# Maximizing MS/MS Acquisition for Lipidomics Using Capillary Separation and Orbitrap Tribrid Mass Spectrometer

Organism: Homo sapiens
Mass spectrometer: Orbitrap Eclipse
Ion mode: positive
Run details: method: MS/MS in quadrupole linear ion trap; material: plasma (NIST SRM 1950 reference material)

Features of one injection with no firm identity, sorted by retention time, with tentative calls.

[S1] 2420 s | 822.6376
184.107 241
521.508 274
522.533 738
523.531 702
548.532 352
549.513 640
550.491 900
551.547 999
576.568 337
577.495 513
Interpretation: Unknown.

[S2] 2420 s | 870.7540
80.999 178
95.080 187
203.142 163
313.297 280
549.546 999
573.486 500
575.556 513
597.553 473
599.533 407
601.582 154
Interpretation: Composition C55H100NO6+; not identified further.

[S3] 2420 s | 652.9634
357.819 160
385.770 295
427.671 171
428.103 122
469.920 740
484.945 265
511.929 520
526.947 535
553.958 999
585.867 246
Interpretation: Reads as inorganic or metal-containing ion. Estimated probability 0.65.

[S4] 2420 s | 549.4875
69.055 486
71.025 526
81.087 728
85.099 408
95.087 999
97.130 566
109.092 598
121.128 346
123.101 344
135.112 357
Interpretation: Tentative composition C35H65O4+.

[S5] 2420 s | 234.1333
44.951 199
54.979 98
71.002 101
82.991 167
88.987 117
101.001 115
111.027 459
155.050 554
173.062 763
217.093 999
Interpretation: Tentative composition C10H20NO5+. A better scan would help confirm this. Much of the strong signal is not assigned to this ion.

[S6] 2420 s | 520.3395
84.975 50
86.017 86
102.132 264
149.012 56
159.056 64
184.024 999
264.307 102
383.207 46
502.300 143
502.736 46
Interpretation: Tentative composition C26H51NO7P+. A better scan would help confirm this.

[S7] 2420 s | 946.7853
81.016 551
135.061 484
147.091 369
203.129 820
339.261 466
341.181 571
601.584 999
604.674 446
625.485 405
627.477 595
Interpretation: Tentative composition C61H104NO6+.

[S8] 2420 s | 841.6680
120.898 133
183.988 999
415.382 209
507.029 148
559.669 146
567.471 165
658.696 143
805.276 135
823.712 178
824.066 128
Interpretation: Tentative composition C51H94KO6+. Another ion of the same compound would help confirm this.

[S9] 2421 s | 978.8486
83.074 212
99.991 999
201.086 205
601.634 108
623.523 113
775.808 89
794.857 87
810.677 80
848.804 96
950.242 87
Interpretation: Tentative composition C63H112NO6+. Much of the strong signal is not assigned to this ion.

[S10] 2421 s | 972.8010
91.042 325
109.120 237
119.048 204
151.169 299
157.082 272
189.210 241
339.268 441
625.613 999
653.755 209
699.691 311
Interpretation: Composition C63H106NO6+; not identified further.

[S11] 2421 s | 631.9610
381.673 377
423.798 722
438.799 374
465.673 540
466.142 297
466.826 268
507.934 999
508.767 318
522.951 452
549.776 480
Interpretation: Reads as inorganic or metal-containing ion. Estimated probability 0.65.

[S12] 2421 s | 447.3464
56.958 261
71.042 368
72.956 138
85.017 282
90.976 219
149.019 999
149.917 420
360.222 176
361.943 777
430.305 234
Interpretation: Tentative composition C28H47O4+. Much of the strong signal is not assigned to this ion.

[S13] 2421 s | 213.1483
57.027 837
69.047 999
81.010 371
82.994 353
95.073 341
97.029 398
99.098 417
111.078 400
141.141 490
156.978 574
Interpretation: No confident match or formula.

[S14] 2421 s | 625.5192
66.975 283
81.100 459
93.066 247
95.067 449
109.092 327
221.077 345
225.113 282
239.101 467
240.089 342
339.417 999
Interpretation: Tentative composition C39H70NaO4+. Another ion of the same compound would help confirm this. Much of the strong signal is not assigned to this ion.

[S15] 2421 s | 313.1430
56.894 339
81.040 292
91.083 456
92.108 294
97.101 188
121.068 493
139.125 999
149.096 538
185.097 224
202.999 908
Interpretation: Not annotated.

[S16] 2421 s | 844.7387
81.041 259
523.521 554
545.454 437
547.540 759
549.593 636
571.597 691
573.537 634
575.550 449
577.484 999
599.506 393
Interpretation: Composition C53H98NO6+; not identified further.

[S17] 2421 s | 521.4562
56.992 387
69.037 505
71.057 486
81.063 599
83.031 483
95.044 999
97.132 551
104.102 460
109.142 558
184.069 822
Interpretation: Composition C33H61O4+; not identified further. A better scan would help confirm this. Much of the strong signal is not assigned to this ion.

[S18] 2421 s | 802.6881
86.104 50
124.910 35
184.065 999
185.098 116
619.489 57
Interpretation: Tentative composition C48H93NNaO6+. Another ion of the same compound would help confirm this. Much of the strong signal is not assigned to this ion.

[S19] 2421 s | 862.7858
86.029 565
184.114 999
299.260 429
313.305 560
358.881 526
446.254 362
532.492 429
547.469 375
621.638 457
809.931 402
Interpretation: Tentative composition C54H104NO6+.

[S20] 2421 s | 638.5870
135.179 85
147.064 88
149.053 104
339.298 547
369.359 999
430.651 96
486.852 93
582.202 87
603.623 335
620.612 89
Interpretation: Tentative composition C43H76NO2+. Estimated probability 0.54.

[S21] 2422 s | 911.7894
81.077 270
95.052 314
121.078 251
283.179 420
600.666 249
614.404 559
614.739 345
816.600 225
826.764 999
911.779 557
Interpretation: Tentative composition C58H104NO6+. What was isolated is the M+1 isotope of that ion.

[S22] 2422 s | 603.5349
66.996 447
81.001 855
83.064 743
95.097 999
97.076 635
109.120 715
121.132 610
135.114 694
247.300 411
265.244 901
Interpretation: Tentative composition C39H71O4+. Much of the strong signal is not assigned to this ion.

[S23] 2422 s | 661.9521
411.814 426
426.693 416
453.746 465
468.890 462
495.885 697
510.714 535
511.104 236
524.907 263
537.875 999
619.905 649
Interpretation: Reads as inorganic or metal-containing ion. Estimated probability 0.65.

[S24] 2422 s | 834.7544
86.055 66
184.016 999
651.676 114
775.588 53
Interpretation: Tentative composition C52H100NO6+.

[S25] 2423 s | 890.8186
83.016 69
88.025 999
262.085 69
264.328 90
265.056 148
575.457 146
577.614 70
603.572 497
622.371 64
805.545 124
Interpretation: Tentative composition C56H108NO6+.

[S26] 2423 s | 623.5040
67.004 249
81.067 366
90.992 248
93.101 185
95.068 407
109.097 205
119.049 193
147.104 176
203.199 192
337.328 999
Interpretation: Tentative composition C39H68NaO4+. Another ion of the same compound would help confirm this. Much of the strong signal is not assigned to this ion.

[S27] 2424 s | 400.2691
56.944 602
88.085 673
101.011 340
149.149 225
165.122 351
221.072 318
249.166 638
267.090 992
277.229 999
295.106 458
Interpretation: Tentative composition C21H38NO6+. Much of the strong signal is not assigned to this ion.

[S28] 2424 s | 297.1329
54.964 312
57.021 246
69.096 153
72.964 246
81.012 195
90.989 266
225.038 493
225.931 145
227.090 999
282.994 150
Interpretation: Tentative composition C15H21O6+. Another ion of the same compound would help confirm this. Much of the strong signal is not assigned to this ion.

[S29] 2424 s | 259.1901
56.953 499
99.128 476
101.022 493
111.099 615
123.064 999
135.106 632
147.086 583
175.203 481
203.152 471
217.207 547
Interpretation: Unknown.

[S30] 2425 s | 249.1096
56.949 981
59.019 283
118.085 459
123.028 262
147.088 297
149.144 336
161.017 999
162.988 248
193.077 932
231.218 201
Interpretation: Composition C12H18NaO4+; not identified further. Another ion of the same compound would help confirm this. Much of the strong signal is not assigned to this ion.

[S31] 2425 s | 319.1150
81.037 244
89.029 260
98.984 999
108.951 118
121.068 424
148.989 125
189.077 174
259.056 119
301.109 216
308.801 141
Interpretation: Tentative composition C15H20NaO6+.

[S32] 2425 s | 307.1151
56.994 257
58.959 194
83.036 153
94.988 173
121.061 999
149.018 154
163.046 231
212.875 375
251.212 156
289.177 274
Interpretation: Tentative composition C14H20NaO6+. Another ion of the same compound would help confirm this.

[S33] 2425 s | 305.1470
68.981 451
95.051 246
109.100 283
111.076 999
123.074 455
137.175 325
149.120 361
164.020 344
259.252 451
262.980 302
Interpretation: Tentative composition C14H22N2NaO4+. Another ion of the same compound would help confirm this.

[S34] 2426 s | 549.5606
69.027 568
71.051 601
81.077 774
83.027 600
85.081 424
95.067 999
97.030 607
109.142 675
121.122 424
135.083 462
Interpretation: Unknown.
